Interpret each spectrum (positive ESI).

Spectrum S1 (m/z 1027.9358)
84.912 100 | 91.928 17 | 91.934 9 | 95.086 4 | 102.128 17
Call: Ion formula probably C65H123N2O6+. This ion alone may not settle the call. Some main peaks are unassigned, so the spectrum may be mixed. Elutes at 1058 s.

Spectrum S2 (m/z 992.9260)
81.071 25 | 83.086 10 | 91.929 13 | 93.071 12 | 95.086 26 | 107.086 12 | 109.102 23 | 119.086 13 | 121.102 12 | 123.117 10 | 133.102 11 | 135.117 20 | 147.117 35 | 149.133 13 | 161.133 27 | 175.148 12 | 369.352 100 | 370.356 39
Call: Small ions: 123.117 C9H15+, 121.102 C9H13+, 109.102 C8H13+, 107.086 C8H11+, 95.086 C7H11+, 93.071 C7H9+, 83.086 C6H11+, 81.071 C6H9+. Elutes at 1020 s.

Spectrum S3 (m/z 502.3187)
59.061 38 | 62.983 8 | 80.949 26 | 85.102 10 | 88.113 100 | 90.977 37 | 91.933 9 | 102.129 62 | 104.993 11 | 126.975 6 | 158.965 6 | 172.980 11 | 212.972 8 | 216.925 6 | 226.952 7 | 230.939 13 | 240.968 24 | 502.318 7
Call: Small ions: 102.129 C6H16N+, 88.113 C5H14N+, 85.102 C6H13+, 59.061 C2H7N2+. Elutes at 1102 s.

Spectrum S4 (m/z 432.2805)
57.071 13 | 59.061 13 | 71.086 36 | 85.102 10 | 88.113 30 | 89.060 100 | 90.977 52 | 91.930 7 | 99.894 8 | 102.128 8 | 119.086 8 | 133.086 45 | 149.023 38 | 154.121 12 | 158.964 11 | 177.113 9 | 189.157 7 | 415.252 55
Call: Ion formula probably C18H42NO10+. The call may need more than this one scan. (p = 0.68). Elutes at 1135 s.
Peaks: 177.113 C8H17O4+; 149.023 C8H5O3+; 133.086 C6H13O3+; 119.086 C9H11+; 89.060 C4H9O2+; 85.102 C6H13+; 71.086 C5H11+; 57.071 C4H9+

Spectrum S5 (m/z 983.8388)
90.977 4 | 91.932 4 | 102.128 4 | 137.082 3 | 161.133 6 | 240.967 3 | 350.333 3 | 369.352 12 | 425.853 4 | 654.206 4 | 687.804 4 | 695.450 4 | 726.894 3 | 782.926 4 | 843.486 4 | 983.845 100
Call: Ion formula probably C61H116KO6+. This ion alone may not settle the call. Elutes at 1073 s.

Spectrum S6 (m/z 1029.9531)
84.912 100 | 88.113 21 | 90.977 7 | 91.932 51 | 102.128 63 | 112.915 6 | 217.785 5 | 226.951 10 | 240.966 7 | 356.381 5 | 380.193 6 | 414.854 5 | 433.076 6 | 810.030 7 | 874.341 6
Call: The ion is C65H125N2O6+. This ion alone may not settle the call. Some main peaks are unassigned, so the spectrum may be mixed. Elutes at 1072 s.

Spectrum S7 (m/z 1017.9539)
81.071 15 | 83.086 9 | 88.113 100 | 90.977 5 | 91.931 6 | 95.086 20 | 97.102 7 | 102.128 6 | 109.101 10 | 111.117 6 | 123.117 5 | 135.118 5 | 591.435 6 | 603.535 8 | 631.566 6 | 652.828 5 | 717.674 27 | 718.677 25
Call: The ion is C65H126NO6+. What was isolated is the M+1 isotope of that ion. (p = 0.91). Elutes at 1084 s.

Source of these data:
Species: Homo sapiens
Mass spectrometer: Q-Exactive
Preparation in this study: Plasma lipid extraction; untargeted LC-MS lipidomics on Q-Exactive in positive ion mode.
Material: plasma
Clinical group: normal control
Method: positive mode LC-MS, Q-Exactive
Data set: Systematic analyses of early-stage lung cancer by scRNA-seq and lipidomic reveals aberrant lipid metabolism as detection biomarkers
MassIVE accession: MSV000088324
